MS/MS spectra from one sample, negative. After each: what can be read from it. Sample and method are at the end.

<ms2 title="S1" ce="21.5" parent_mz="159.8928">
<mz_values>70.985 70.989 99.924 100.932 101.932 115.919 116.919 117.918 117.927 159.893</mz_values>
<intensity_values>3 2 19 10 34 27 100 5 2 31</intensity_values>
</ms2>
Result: Likely inorganic or metal-containing ion. (p = 0.80) The spectrum may be mixed. RT 36.2 min.

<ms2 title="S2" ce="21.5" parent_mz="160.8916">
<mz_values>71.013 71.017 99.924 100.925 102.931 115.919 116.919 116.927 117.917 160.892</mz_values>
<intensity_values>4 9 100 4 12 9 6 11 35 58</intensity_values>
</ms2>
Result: Likely inorganic or metal-containing ion. (p = 0.80) The spectrum may be mixed. RT 36.2 min.

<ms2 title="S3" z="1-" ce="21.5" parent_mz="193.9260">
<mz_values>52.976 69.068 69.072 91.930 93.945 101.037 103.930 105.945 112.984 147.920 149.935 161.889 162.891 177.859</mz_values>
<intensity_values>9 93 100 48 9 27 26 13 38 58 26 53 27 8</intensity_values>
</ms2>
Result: Likely inorganic or metal-containing ion. (p = 0.80) The spectrum may be mixed. RT 36.2 min.

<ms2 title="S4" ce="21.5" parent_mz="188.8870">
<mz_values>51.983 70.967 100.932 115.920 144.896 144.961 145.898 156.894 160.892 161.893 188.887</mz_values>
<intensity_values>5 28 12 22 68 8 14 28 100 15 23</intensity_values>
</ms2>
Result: Likely inorganic or metal-containing ion. (p = 0.80). RT 36.3 min.

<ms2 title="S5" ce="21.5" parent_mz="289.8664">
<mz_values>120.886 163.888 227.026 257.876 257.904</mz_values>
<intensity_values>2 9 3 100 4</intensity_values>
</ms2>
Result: Likely inorganic or metal-containing ion. This scan alone may not settle the call. (p = 0.78). RT 36.2 min.

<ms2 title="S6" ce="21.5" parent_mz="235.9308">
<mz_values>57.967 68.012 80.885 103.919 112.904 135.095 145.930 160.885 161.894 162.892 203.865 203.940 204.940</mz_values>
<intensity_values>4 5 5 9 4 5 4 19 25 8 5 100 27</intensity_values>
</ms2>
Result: Likely inorganic or metal-containing ion. (p = 0.80). RT 36.2 min.

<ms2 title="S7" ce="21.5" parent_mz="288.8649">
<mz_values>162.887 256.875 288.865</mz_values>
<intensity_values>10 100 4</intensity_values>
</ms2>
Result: Likely inorganic or metal-containing ion. This scan alone may not settle the call. (p = 0.78). RT 36.2 min.

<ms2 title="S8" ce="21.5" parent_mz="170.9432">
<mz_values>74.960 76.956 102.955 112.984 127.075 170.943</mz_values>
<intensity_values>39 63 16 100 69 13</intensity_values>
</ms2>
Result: Likely inorganic or metal-containing ion. (p = 0.80) The spectrum may be mixed. RT 36.2 min.

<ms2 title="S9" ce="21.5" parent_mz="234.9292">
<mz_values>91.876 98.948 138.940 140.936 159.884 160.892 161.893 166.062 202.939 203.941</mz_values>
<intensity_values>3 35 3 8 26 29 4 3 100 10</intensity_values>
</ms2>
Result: Likely inorganic or metal-containing ion. (p = 0.80). RT 36.3 min.

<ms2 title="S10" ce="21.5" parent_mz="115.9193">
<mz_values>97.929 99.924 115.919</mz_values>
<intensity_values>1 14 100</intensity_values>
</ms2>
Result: Likely inorganic or metal-containing ion. This scan alone may not settle the call. (p = 0.78). RT 36.2 min.

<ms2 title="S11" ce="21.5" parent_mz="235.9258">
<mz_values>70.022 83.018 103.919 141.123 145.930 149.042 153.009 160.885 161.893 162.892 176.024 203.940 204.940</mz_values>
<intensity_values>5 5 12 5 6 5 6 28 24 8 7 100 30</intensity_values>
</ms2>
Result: Likely inorganic or metal-containing ion. (p = 0.80) The spectrum may be mixed. RT 36.2 min.

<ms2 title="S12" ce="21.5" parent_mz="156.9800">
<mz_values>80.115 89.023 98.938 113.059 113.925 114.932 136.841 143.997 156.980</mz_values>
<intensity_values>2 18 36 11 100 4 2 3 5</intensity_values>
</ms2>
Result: Likely inorganic or metal-containing ion. (p = 0.80). RT 36.2 min.

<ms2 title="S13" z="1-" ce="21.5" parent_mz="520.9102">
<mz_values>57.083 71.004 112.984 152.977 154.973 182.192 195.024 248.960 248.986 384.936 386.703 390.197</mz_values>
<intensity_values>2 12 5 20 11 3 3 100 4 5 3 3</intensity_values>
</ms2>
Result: Likely inorganic or metal-containing ion. (p = 0.80). RT 36.2 min.

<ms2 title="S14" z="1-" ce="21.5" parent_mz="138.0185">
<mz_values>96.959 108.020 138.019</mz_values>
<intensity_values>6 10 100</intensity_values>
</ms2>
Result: Likely inorganic or metal-containing ion. This scan alone may not settle the call. (p = 0.78). RT 36.2 min.

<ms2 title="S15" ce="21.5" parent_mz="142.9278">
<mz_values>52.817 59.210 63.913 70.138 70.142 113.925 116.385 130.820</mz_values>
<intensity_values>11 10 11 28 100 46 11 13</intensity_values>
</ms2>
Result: Likely inorganic or metal-containing ion. This scan alone may not settle the call. (p = 0.78). RT 36.2 min.

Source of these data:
Source: Solanum lycopersicum
Mass spectrometer: Thermo Q Exactive Plus Orbitrap
Preparation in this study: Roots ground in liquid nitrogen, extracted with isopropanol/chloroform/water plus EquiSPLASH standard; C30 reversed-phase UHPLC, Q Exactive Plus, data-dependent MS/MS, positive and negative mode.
Sample: strain: Moneymaker; method: C30 reversed phase, negative mode; material: roots; extract: isopropanol/chloroform/methanol lipid extraction; treatment: hypoxia (48 h waterlogging)
Data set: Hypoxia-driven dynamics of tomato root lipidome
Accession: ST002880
